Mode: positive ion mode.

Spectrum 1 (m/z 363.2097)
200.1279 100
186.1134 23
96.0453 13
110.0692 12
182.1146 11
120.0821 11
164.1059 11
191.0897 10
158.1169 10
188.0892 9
Small ions: 96.0453 C5H6NO+. No formula scored well. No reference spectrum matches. tR 2.5 min.

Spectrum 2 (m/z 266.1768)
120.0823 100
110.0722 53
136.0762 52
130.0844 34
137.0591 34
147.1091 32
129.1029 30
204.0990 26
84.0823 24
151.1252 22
Small ions: 136.0762 C8H10NO+, 129.1029 C6H13N2O+. Commonly read as 136.0762 (tyrosine immonium), though other structures fit. No formula scored well. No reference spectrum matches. tR 2.7 min.

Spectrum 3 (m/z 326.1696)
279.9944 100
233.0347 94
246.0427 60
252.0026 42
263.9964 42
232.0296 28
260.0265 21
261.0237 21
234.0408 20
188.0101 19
No formula scored well. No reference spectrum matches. tR 2.8 min.

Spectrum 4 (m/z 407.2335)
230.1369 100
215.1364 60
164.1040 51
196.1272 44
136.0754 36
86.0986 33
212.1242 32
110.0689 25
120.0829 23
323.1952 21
No formula scored well. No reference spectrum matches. tR 3.0 min.

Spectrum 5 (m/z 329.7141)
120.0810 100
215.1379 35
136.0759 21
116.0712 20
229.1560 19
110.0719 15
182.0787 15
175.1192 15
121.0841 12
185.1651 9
Small ions: 120.0810 C8H10N+, 116.0712 C5H10NO2+. Commonly read as 120.0810 (phenylalanine immonium), though other structures fit. No formula scored well. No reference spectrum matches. tR 3.0 min.

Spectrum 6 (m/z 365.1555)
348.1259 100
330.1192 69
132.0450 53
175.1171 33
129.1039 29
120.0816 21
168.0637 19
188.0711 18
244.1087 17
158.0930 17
Losses from the precursor: H2O + NH3 to 330.1192. Small ions: 120.0816 C8H10N+. Commonly read as 120.0816 (phenylalanine immonium), though other structures fit. No formula scored well. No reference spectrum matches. tR 3.1 min.

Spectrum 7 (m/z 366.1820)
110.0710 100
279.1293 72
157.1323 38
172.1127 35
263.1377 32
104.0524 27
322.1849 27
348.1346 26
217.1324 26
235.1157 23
Small ions: 172.1127 C12H14N+. Formula candidates: C18H28N3O3S+ (score 0.16, explains 91%). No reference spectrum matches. tR 3.1 min.

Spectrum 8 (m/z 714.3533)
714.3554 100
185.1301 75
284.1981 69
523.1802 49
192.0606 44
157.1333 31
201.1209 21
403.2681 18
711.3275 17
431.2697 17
No formula scored well. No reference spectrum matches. tR 3.2 min.

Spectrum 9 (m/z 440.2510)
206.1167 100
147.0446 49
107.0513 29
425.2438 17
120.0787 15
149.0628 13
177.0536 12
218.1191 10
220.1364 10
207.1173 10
Likely formula C25H33N3O4 ([M+H]+, ion C25H34N3O4+). tR 3.5 min.
Structure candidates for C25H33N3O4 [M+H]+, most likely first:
  O=C(C=Cc1ccc(O)cc1)NCCCCNCCCNC(=O)CCc1ccc(O)cc1 (in silico) 13%
  CC(C)CC(NC(=O)C(CCc1ccccc1)NC(C)C(=O)O)C(=O)Nc1ccccc1 4%
  other 83%

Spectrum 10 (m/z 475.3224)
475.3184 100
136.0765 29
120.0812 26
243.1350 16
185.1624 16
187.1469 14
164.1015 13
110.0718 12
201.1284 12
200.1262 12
Small ions: 136.0765 C8H10NO+, 120.0812 C8H10N+. Commonly read as 136.0765 (tyrosine immonium), 120.0812 (phenylalanine immonium), though other structures fit. No formula scored well. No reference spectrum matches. tR 3.6 min.

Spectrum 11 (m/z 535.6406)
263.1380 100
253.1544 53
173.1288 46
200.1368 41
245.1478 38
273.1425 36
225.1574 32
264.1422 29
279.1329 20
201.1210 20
No formula scored well. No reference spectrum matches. tR 3.7 min.

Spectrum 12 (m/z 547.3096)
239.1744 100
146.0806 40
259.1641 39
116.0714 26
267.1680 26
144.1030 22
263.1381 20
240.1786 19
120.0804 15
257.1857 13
Likely formula C28H42N4O7 ([M+H]+, ion C28H43N4O7+). tR 3.7 min.

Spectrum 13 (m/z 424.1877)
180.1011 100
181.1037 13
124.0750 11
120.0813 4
Formula candidates: C20H30N3O5S+ (score 0.12, explains 86%). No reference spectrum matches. tR 3.8 min.

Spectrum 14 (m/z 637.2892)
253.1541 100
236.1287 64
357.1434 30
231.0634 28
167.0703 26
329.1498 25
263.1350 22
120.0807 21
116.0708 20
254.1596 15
Small ions: 120.0807 C8H10N+, 116.0708 C5H10NO2+. Commonly read as 120.0807 (phenylalanine immonium), though other structures fit. No formula scored well. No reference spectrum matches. tR 3.9 min.

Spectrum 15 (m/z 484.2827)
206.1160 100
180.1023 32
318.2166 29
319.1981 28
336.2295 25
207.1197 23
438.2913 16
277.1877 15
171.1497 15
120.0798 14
No formula scored well. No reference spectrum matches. tR 3.9 min.

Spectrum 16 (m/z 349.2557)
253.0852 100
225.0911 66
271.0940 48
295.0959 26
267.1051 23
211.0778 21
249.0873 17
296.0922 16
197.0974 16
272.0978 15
No formula scored well. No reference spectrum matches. tR 4.0 min.

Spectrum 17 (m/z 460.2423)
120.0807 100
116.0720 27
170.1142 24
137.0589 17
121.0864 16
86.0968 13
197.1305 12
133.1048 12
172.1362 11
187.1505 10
Small ions: 120.0807 C8H10N+, 86.0968 C5H12N+. Commonly read as 120.0807 (phenylalanine immonium), though other structures fit. No formula scored well. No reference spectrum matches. tR 4.5 min.

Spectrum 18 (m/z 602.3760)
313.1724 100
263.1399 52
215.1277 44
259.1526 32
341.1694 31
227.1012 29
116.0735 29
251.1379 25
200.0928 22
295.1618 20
Formula candidates: C29H58NNaO8P+ (score 0.15, explains 97%); C31H57NO8P+ (score 0.11, explains 97%). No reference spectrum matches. tR 4.5 min.

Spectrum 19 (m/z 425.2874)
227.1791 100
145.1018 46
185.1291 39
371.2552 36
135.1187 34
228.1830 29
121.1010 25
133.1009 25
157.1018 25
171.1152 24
Losses from the precursor: 3 H2O to 371.2552. Small ions: 157.1018 C12H13+, 145.1018 C11H13+, 133.1009 C10H13+, 121.1010 C9H13+. No formula scored well. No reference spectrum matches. tR 4.7 min.

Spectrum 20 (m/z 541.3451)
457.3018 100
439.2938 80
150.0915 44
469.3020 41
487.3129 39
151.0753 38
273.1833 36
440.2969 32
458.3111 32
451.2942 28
Losses from the precursor: 3 H2O to 487.3129. Likely formula C28H48N2O8 ([M+H]+, ion C28H49N2O8+). tR 4.9 min.

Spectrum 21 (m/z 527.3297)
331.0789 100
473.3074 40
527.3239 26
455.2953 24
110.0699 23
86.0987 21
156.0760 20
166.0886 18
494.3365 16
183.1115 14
No formula scored well. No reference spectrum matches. tR 4.9 min.

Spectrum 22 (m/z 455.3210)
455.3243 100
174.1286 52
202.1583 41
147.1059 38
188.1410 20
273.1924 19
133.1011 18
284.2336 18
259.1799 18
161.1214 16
Small ions: 174.1286 C12H16N+, 133.1011 C10H13+. No formula scored well. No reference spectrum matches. tR 5.5 min.

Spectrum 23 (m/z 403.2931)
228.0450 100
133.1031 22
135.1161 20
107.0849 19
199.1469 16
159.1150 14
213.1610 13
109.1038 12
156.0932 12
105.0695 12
Small ions: 105.0695 C8H9+. No formula scored well. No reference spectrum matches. tR 5.7 min.

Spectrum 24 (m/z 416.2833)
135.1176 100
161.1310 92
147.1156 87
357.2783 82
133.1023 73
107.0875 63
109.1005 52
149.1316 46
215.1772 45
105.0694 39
[M+Na]+ of C24H40O4; a weak lead is ChenoDeoxyCholic acid, CC(CCC(=O)O)C1CCC2C3C(O)CC4CC(O)CCC4(C)C3CCC12C or something close to it. The selected precursor is its M+1 isotope peak. tR 5.8 min.

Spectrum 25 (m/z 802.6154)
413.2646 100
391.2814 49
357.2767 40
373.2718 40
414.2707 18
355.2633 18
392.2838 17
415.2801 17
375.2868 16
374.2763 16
Ion formula C48H84NO8+; adduct and structure open. Another ion of the same compound would help confirm this. tR 5.9 min.

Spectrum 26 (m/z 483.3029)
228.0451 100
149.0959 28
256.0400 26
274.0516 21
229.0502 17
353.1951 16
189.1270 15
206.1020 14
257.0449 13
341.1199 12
Ion formula probably C28H44NaO5+. Another ion of the same compound would help confirm this. Much of the strong signal is not assigned to this ion. tR 6.0 min.

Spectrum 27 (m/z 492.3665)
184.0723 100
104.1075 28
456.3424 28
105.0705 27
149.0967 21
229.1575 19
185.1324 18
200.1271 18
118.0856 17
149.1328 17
Small ions: 149.1328 C11H17+, 149.0967 C10H13O+, 118.0856 C5H12NO2+, 105.0705 C8H9+, 104.1075 C5H14NO+. Commonly read as 104.1075 (choline), though other structures fit. No formula scored well. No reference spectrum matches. tR 6.2 min.

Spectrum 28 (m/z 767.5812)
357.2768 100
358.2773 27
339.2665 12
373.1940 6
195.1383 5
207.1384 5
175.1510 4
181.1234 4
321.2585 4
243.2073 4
[M+H]+ of C48H78O7; a weak lead is CC(CCC(=O)OC1CCC2(C)C(CCC3C2CC(O)C2(C)C(C(C)CCC(=O)O)CCC32)C1)C1CCC2C3CCC4CC(O)CCC4(C)C3CC(O)C12C or something close to it. tR 6.2 min.
Structure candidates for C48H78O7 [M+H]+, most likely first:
  CC(CCC(=O)OC1CCC2(C)C(C1)CC(O)C1C2CCC2(C)C(C(C)CCC(=O)O)CCC12)C1CCC2C3C(O)CC4CC(O)CCC4(C)C3CCC12C 12%
  CC(CCC(=O)OC1CCC2(C)C(CCC3C2CC(O)C2(C)C(C(C)CCC(=O)O)CCC32)C1)C1CCC2C3CCC4CC(O)CCC4(C)C3CC(O)C12C 8%
  CC(CCC(=O)O)C1CCC2C3C(O)CC4CC(OC(=O)CCC(C)C5CCC6C7CCC8CC(O)CCC8(C)C7CC(O)C56C)CCC4(C)C3CCC12C 3%
  CC(CCC(=O)OC1CCC2(C)C(C1)CC(O)C1C2CCC2(C)C(C(C)CCC(=O)O)CCC12)C1CCC2C3CC(O)C4CC(O)CCC4(C)C3CCC12C 3%
  CC(CCC(=O)OC1CC2CC(O)CCC2(C)C2CCC3(C)C(C(C)CCC(=O)O)CCC3C12)C1CCC2C3C(O)CC4CC(O)CCC4(C)C3CCC12C 3%
  other 71%

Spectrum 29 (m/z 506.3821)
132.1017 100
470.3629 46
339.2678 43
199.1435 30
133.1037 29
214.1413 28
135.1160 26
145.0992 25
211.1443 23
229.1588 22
Losses from the precursor: 2 H2O to 470.3629. Likely leucinodeoxycholic acid, CC(C)CC(NC(=O)CCC(C)C1CCC2C3CCC4CC(O)CCC4(C)C3CC(O)C12C)C(=O)O or a close isomer (C30H51NO5, [M+H]+). Much of the strong signal is not assigned to this ion. tR 6.4 min.

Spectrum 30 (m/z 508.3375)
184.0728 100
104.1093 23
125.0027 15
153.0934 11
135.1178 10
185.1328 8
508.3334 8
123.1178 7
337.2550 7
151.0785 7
Likely the lipid LPC 17:1 (C25H50NO7P, [M+H]+). tR 6.5 min.

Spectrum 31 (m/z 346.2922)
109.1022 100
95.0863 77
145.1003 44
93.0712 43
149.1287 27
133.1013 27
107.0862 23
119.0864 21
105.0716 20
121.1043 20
Small ions: 133.1013 C10H13+, 119.0864 C9H11+, 109.1022 C8H13+, 107.0862 C8H11+, 95.0863 C7H11+. Formula candidates: C19H40NO4+ (score 0.53, explains 68%). Top candidate: [M+NH4]+ of C19H36O4. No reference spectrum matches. tR 6.7 min.

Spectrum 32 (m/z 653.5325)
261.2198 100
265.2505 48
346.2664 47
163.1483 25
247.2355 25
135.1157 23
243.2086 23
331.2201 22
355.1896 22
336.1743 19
Ion formula probably C39H73O7+. tR 7.5 min.

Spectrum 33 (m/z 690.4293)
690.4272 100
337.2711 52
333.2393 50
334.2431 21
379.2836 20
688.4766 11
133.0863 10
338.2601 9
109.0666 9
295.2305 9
Ion formula probably C35H61N3NaO9+. Another ion of the same compound would help confirm this. tR 8.4 min.

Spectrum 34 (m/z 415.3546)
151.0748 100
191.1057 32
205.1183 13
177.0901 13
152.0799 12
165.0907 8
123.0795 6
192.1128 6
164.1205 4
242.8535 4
Ion formula probably C28H47O2+. Likely class: Prenol lipids. tR 9.0 min.
Structure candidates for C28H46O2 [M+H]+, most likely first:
  CC(C)=CCCC(C)CCCC(C)CCCC1(C)CCc2cc(O)c(C)c(C)c2O1 28%
  CC(C)=CCCC(C)CCCC(C)CCCC1(C)CCc2c(C)c(O)cc(C)c2O1 13%
  other 59%

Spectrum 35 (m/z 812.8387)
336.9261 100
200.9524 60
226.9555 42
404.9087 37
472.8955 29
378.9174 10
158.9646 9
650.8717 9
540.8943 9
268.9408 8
Probably not a sample metabolite as such: salt cluster ion, C9H14O24PNa12+. tR 13.3 min.

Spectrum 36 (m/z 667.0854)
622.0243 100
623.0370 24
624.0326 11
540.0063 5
No formula scored well. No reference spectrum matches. tR 13.5 min.

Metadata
Organism: Mus musculus
MS platform: maXis 4G
Sample metadata: extract: methanol-water (7:3); treatment: vehicle; material: feces
Study: Bile acids gavage experiment
